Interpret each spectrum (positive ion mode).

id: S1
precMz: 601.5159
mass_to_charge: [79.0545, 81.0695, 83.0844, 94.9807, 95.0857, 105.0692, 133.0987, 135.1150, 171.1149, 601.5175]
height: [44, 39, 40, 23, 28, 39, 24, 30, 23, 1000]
Ion formula probably C39H69O4+. This scan alone may not settle the call. Estimated probability 0.74. RT = 755 s Energy setting: 15.

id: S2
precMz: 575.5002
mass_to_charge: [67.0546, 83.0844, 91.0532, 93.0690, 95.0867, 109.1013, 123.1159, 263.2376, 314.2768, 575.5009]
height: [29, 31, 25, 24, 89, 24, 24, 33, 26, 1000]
Ion formula probably C37H67O4+. This scan alone may not settle the call. Estimated probability 0.74. RT = 756 s Energy setting: 15.

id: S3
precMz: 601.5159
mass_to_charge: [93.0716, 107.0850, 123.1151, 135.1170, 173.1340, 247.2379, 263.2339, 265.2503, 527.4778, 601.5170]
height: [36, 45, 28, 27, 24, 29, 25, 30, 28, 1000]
Ion formula probably C39H69O4+. Estimated probability 0.75. RT = 756 s Energy setting: 15.

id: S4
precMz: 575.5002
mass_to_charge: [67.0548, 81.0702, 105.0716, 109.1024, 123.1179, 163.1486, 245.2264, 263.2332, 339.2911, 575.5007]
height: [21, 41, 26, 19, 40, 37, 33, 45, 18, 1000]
Ion formula probably C37H67O4+. This scan alone may not settle the call. Estimated probability 0.74. RT = 757 s Energy setting: 15.

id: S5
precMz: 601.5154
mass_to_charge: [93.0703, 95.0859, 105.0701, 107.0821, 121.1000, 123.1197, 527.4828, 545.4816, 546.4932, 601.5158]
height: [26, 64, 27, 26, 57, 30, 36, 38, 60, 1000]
Ion formula probably C39H69O4+. This scan alone may not settle the call. Estimated probability 0.74. RT = 758 s Energy setting: 15.

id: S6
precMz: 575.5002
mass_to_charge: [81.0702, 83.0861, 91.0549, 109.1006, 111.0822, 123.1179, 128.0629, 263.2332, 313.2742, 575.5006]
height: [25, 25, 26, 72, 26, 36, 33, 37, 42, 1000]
Ion formula probably C37H67O4+. This scan alone may not settle the call. Estimated probability 0.74. RT = 758 s Energy setting: 15.

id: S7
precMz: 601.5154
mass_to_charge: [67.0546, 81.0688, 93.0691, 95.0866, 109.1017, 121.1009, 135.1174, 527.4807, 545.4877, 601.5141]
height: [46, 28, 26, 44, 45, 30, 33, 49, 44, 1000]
Ion formula probably C39H69O4+. Estimated probability 0.67. RT = 759 s Energy setting: 15.

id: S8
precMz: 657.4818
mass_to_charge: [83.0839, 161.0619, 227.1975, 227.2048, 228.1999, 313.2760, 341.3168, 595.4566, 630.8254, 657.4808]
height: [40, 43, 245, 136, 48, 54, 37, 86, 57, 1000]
No confident formula. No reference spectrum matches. RT = 759 s Energy setting: 15.

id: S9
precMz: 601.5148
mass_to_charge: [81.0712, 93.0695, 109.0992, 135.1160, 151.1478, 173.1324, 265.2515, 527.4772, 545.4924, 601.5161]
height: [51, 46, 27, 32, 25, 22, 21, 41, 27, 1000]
Ion formula probably C39H69O4+. This scan alone may not settle the call. Estimated probability 0.74. RT = 759 s Energy setting: 15.

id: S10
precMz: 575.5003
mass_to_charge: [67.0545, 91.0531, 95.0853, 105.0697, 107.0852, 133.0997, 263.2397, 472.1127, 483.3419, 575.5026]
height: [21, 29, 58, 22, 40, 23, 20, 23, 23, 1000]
Ion formula probably C37H67O4+. This scan alone may not settle the call. Estimated probability 0.74. RT = 760 s Energy setting: 15.

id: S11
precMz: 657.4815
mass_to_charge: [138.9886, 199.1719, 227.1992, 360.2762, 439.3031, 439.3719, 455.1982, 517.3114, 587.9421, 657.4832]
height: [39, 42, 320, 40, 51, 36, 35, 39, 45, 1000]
No confident formula. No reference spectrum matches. RT = 760 s Energy setting: 15.

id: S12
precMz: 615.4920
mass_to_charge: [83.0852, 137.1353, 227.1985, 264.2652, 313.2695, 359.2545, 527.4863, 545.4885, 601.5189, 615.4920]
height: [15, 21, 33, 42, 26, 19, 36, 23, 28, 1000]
Tentative formulas, best first: C34H67N2O7+, score 0.14. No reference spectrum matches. RT = 760 s Energy setting: 15.

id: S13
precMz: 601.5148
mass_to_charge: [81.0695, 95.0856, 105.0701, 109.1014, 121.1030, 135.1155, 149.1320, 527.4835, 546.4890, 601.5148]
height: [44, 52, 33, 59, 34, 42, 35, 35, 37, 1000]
Ion formula probably C39H69O4+. This scan alone may not settle the call. Estimated probability 0.74. RT = 760 s Energy setting: 15.

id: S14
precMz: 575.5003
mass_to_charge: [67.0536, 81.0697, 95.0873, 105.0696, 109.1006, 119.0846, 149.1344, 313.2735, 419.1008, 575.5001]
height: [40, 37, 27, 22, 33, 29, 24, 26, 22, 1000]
Ion formula probably C37H67O4+. This scan alone may not settle the call. Estimated probability 0.74. RT = 761 s Energy setting: 15.

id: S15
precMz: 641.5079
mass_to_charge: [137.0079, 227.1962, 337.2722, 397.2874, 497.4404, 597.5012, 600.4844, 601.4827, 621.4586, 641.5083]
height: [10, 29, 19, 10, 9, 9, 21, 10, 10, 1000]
Ion formula probably C39H70NaO5+. This scan alone may not settle the call. RT = 761 s Energy setting: 15.

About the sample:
Mass spectrometer: Waters SYNAPT G2-S
